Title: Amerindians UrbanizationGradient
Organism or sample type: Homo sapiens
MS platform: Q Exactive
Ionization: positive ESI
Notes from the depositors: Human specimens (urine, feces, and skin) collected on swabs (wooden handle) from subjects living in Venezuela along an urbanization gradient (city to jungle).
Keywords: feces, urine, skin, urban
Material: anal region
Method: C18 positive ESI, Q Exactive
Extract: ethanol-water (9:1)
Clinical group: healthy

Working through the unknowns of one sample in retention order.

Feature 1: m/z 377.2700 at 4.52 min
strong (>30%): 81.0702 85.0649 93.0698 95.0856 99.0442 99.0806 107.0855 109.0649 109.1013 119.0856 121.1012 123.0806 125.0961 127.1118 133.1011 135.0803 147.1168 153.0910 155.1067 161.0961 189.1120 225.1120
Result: Ion formula C23H37O4+; adduct and structure open. This scan alone may not settle the call.
Assigned peaks: 81.0702: C6H9+ | 85.0649: C5H9O+ | 93.0698: C7H9+ | 95.0856: C7H11+ | 99.0442: C5H7O2+ | 99.0806: C6H11O+ | 107.0855: C8H11+ | 109.0649: C7H9O+ | 109.1013: C8H13+ | 119.0856: C9H11+ | 127.1118: C8H15O+ | 147.1168: C11H15+ | 153.0910: C9H13O2+ | 155.1067: C9H15O2+ | 161.0961: C11H13O+ | 189.1120: C9H17O4+ | 225.1120: C12H17O4+

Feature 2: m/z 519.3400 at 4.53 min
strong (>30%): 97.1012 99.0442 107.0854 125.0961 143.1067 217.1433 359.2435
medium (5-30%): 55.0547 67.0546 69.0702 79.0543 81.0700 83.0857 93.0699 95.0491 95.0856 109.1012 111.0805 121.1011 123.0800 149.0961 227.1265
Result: Fragments with one fitting formula: 109.1012 C8H13+, 107.0854 C8H11+, 97.1012 C7H13+, 95.0856 C7H11+, 93.0699 C7H9+, 83.0857 C6H11+, 81.0700 C6H9+, 79.0543 C6H7+, 69.0702 C5H9+, 67.0546 C5H7+, 55.0547 C4H7+.

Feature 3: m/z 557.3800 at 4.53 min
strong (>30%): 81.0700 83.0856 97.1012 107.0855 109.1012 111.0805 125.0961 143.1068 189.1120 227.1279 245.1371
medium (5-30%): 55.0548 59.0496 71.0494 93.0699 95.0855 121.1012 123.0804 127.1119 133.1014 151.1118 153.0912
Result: Fragments with one fitting formula: 109.1012 C8H13+, 107.0855 C8H11+, 97.1012 C7H13+, 95.0855 C7H11+, 93.0699 C7H9+, 83.0856 C6H11+, 81.0700 C6H9+, 59.0496 C3H7O+, 55.0548 C4H7+. Ranked ion formulas (unconfirmed): C29H53N2O8+, score 0.16; C34H53O6+, score 0.10; C27H58O9P+, score 0.09.

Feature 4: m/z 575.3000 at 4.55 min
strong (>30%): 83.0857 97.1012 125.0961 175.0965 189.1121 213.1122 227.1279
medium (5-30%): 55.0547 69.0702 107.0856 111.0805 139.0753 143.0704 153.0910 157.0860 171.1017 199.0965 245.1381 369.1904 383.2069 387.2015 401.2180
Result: Fragments with one fitting formula: 107.0856 C8H11+, 97.1012 C7H13+, 83.0857 C6H11+, 69.0702 C5H9+, 55.0547 C4H7+.

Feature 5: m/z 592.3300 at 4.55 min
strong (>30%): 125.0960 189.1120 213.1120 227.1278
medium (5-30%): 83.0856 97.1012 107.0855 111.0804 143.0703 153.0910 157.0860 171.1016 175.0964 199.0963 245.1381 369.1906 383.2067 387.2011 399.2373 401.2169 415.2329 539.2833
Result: Ion formula probably C28H50NO12+.
Assigned peaks: 83.0856: C6H11+ | 97.1012: C7H13+ | 107.0855: C8H11+ | 111.0804: C7H11O+ | 143.0703: C7H11O3+ | 153.0910: C9H13O2+ | 157.0860: C8H13O3+ | 171.1016: C9H15O3+ | 175.0964: C8H15O4+ | 189.1120: C9H17O4+ | 199.0963: C10H15O4+ | 213.1120: C11H17O4+ | 227.1278: C12H19O4+ | 245.1381: C12H21O5+ | 369.1906: C19H29O7+ | 383.2067: C20H31O7+ | 387.2011: C19H31O8+ | 399.2373: C21H35O7+ | 401.2169: C20H33O8+ | 415.2329: C21H35O8+ | 539.2833: C28H43O10+

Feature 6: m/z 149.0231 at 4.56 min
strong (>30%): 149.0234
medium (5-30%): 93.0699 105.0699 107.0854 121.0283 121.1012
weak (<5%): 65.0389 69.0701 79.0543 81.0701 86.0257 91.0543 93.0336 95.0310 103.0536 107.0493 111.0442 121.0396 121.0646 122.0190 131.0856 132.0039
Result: Ion formula C8H5O3+; adduct and structure open.

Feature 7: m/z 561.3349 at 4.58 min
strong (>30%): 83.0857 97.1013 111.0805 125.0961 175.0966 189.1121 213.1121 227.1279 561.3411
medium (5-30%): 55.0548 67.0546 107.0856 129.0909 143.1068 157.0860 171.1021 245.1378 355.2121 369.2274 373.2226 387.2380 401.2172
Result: Fragments with one fitting formula: 107.0856 C8H11+, 97.1013 C7H13+, 83.0857 C6H11+, 67.0546 C5H7+, 55.0548 C4H7+.

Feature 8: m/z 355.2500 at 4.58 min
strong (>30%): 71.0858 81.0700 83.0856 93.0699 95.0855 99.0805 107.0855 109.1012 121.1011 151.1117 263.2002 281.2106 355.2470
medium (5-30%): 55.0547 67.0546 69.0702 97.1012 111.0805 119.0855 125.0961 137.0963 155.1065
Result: C20H35O5+; most likely C20H34O5 as [M+H]+. No structure assigned.
Assigned peaks: 55.0547: C4H7+ | 67.0546: C5H7+ | 69.0702: C5H9+ | 71.0858: C5H11+ | 81.0700: C6H9+ | 83.0856: C6H11+ | 93.0699: C7H9+ | 95.0855: C7H11+ | 97.1012: C7H13+ | 99.0805: C6H11O+ | 107.0855: C8H11+ | 109.1012: C8H13+ | 111.0805: C7H11O+ | 119.0855: C9H11+ | 137.0963: C9H13O+ | 151.1117: C10H15O+ | 155.1065: C9H15O2+ | 263.2002: C17H27O2+ | 281.2106: C17H29O3+ | 355.2470: precursor

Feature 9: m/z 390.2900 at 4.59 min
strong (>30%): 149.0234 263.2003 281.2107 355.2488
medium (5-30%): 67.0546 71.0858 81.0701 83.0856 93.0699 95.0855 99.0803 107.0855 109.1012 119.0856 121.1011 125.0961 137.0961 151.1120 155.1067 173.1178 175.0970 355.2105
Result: Fragments with one fitting formula: 173.1178 C9H17O3+, 119.0856 C9H11+, 109.1012 C8H13+, 107.0855 C8H11+, 95.0855 C7H11+, 93.0699 C7H9+, 83.0856 C6H11+, 81.0701 C6H9+, 71.0858 C5H11+, 67.0546 C5H7+.

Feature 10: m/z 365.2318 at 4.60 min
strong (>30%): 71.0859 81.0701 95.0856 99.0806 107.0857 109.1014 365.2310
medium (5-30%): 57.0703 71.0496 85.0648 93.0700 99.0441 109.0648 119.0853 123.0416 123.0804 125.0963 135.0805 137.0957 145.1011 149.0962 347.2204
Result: C21H33O5+; most likely C21H32O5 as [M+H]+. No structure assigned. This scan alone may not settle the call.
Assigned peaks: 57.0703: C4H9+ | 71.0496: C4H7O+ | 71.0859: C5H11+ | 81.0701: C6H9+ | 85.0648: C5H9O+ | 93.0700: C7H9+ | 95.0856: C7H11+ | 99.0441: C5H7O2+ | 99.0806: C6H11O+ | 107.0857: C8H11+ | 109.0648: C7H9O+ | 109.1014: C8H13+ | 119.0853: C9H11+ | 137.0957: C9H13O+ | 145.1011: C11H13+ | 149.0962: C10H13O+ | 347.2204: C21H31O4+ | 365.2310: precursor
Possible structures for C21H32O5 [M+H]+ (probability): 0.06 Pteridic acid A, CCC1C=CC2(OC1C)OC(C(C)C=CC=CC(=O)O)C(C)C(O)C2C | 0.05 Galbonolide B, C=C1C=C(C)C(CC)OC(=O)C(C)C(=O)C(O)(CO)CC(C)=CC(C)C1 | 0.04 Mycinamicin IV aglycone, CCC1OC(=O)C=CC(C)C(O)C(C)CC(C)C(=O)C=CC=CC1CO | 0.85 something else

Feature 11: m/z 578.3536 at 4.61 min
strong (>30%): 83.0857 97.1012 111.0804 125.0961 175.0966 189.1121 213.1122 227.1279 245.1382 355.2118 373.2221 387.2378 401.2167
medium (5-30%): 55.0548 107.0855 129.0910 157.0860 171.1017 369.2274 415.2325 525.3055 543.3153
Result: Ion formula probably C28H52NO11+.
Assigned peaks: 55.0548: C4H7+ | 83.0857: C6H11+ | 97.1012: C7H13+ | 107.0855: C8H11+ | 111.0804: C7H11O+ | 129.0910: C7H13O2+ | 157.0860: C8H13O3+ | 171.1017: C9H15O3+ | 175.0966: C8H15O4+ | 189.1121: C9H17O4+ | 213.1122: C11H17O4+ | 227.1279: C12H19O4+ | 245.1382: C12H21O5+ | 355.2118: C19H31O6+ | 369.2274: C20H33O6+ | 373.2221: C19H33O7+ | 387.2378: C20H35O7+ | 401.2167: C20H33O8+ | 415.2325: C21H35O8+ | 525.3055: C28H45O9+ | 543.3153: C28H47O10+

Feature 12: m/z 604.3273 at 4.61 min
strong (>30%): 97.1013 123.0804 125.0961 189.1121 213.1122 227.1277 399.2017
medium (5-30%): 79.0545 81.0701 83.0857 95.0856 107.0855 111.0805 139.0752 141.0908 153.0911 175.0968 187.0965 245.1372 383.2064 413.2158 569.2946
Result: Fragments with one fitting formula: 107.0855 C8H11+, 97.1013 C7H13+, 95.0856 C7H11+, 83.0857 C6H11+, 81.0701 C6H9+, 79.0545 C6H7+.

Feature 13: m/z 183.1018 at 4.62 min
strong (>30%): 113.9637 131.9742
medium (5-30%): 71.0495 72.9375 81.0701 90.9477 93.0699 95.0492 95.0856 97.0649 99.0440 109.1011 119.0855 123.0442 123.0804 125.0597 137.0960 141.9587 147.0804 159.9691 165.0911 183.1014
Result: C10H15O3+; most likely C10H14O3 as [M+H]+. No structure assigned.
Assigned peaks: 71.0495: C4H7O+ | 81.0701: C6H9+ | 93.0699: C7H9+ | 95.0492: C6H7O+ | 95.0856: C7H11+ | 97.0649: C6H9O+ | 99.0440: C5H7O2+ | 109.1011: C8H13+ | 119.0855: C9H11+ | 123.0442: C7H7O2+ | 125.0597: C7H9O2+ | 137.0960: C9H13O+ | 147.0804: C10H11O+ | 165.0911: C10H13O2+ | 183.1014: precursor

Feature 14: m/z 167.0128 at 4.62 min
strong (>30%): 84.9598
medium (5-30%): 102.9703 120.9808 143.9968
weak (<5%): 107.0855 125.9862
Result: Likely inorganic or metal-containing ion.

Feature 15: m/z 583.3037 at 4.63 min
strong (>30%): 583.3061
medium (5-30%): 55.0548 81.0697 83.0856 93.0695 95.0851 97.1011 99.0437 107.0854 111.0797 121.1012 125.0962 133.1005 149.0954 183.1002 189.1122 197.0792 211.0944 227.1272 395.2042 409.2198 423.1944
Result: Ion formula probably C28H48NaO11+.
Assigned peaks: 55.0548: C4H7+ | 81.0697: C6H9+ | 83.0856: C6H11+ | 93.0695: C7H9+ | 95.0851: C7H11+ | 97.1011: C7H13+ | 99.0437: C5H7O2+ | 107.0854: C8H11+ | 111.0797: C7H11O+ | 149.0954: C10H13O+ | 183.1002: C8H16NaO3+ | 189.1122: C9H17O4+ | 197.0792: C8H14NaO4+ | 211.0944: C9H16NaO4+ | 227.1272: C12H19O4+ | 583.3061: precursor

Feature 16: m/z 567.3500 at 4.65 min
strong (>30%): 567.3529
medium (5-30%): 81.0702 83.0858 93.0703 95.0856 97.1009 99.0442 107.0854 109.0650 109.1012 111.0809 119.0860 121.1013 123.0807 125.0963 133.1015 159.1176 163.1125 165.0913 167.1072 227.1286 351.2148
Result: Fragments with one fitting formula: 163.1125 C11H15O+, 159.1176 C12H15+, 119.0860 C9H11+, 111.0809 C7H11O+, 109.1012 C8H13+, 107.0854 C8H11+, 97.1009 C7H13+, 95.0856 C7H11+, 93.0703 C7H9+, 83.0858 C6H11+, 81.0702 C6H9+. Ranked ion formulas (unconfirmed): C31H51O9+, score 0.22.

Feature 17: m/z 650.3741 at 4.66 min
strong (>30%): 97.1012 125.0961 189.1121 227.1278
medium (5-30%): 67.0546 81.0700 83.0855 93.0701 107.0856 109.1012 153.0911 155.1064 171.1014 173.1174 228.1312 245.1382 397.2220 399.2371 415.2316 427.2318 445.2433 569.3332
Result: Ion formula probably C31H56NO13+.
Assigned peaks: 67.0546: C5H7+ | 81.0700: C6H9+ | 83.0855: C6H11+ | 93.0701: C7H9+ | 97.1012: C7H13+ | 107.0856: C8H11+ | 109.1012: C8H13+ | 153.0911: C9H13O2+ | 155.1064: C9H15O2+ | 171.1014: C9H15O3+ | 173.1174: C9H17O3+ | 189.1121: C9H17O4+ | 227.1278: C12H19O4+ | 245.1382: C12H21O5+ | 397.2220: C21H33O7+ | 399.2371: C21H35O7+ | 415.2316: C21H35O8+ | 427.2318: C22H35O8+ | 445.2433: C22H37O9+ | 569.3332: C30H49O10+

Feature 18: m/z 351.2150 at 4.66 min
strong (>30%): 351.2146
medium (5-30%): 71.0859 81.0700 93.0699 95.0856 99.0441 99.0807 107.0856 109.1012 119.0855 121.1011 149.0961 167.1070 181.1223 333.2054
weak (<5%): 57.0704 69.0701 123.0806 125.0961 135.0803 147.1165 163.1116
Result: Ion formula C20H31O5+; adduct and structure open. This scan alone may not settle the call.
Assigned peaks: 57.0704: C4H9+ | 69.0701: C5H9+ | 71.0859: C5H11+ | 81.0700: C6H9+ | 93.0699: C7H9+ | 95.0856: C7H11+ | 99.0441: C5H7O2+ | 99.0807: C6H11O+ | 107.0856: C8H11+ | 109.1012: C8H13+ | 119.0855: C9H11+ | 147.1165: C11H15+ | 149.0961: C10H13O+ | 163.1116: C11H15O+ | 167.1070: C10H15O2+ | 181.1223: C11H17O2+ | 333.2054: C20H29O4+ | 351.2146: precursor

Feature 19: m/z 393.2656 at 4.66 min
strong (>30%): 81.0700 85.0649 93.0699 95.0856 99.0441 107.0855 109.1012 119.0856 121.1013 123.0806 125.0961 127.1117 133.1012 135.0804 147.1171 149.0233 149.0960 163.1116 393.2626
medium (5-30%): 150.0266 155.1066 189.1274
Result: Ion formula probably C23H37O5+. This scan alone may not settle the call.
Assigned peaks: 81.0700: C6H9+ | 85.0649: C5H9O+ | 93.0699: C7H9+ | 95.0856: C7H11+ | 99.0441: C5H7O2+ | 107.0855: C8H11+ | 109.1012: C8H13+ | 119.0856: C9H11+ | 127.1117: C8H15O+ | 147.1171: C11H15+ | 149.0233: C8H5O3+ | 149.0960: C10H13O+ | 155.1066: C9H15O2+ | 163.1116: C11H15O+ | 189.1274: C13H17O+ | 393.2626: precursor

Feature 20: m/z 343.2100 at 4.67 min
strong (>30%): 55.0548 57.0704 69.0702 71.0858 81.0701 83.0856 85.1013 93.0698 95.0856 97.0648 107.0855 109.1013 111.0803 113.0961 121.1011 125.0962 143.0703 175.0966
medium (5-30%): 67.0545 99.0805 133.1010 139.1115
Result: Ion formula probably C18H31O6+. This scan alone may not settle the call.
Assigned peaks: 55.0548: C4H7+ | 57.0704: C4H9+ | 67.0545: C5H7+ | 69.0702: C5H9+ | 71.0858: C5H11+ | 81.0701: C6H9+ | 83.0856: C6H11+ | 85.1013: C6H13+ | 93.0698: C7H9+ | 95.0856: C7H11+ | 97.0648: C6H9O+ | 99.0805: C6H11O+ | 107.0855: C8H11+ | 109.1013: C8H13+ | 111.0803: C7H11O+ | 113.0961: C7H13O+ | 139.1115: C9H15O+ | 143.0703: C7H11O3+ | 175.0966: C8H15O4+

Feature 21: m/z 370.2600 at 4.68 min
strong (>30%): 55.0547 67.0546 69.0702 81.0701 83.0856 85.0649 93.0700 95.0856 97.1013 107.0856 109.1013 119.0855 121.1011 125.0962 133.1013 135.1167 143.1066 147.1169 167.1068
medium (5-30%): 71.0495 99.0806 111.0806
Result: Ion formula probably C20H36NO5+. This scan alone may not settle the call.
Assigned peaks: 55.0547: C4H7+ | 67.0546: C5H7+ | 69.0702: C5H9+ | 71.0495: C4H7O+ | 81.0701: C6H9+ | 83.0856: C6H11+ | 85.0649: C5H9O+ | 93.0700: C7H9+ | 95.0856: C7H11+ | 97.1013: C7H13+ | 99.0806: C6H11O+ | 107.0856: C8H11+ | 109.1013: C8H13+ | 111.0806: C7H11O+ | 119.0855: C9H11+ | 135.1167: C10H15+ | 143.1066: C8H15O2+ | 147.1169: C11H15+ | 167.1068: C10H15O2+

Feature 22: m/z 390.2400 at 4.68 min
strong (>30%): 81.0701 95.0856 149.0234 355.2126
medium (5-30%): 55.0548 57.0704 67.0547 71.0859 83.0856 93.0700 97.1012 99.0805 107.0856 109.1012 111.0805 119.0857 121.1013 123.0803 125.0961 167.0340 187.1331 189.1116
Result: Fragments with one fitting formula: 119.0857 C9H11+, 109.1012 C8H13+, 107.0856 C8H11+, 97.1012 C7H13+, 95.0856 C7H11+, 93.0700 C7H9+, 83.0856 C6H11+, 81.0701 C6H9+, 71.0859 C5H11+, 67.0547 C5H7+, 57.0704 C4H9+, 55.0548 C4H7+.
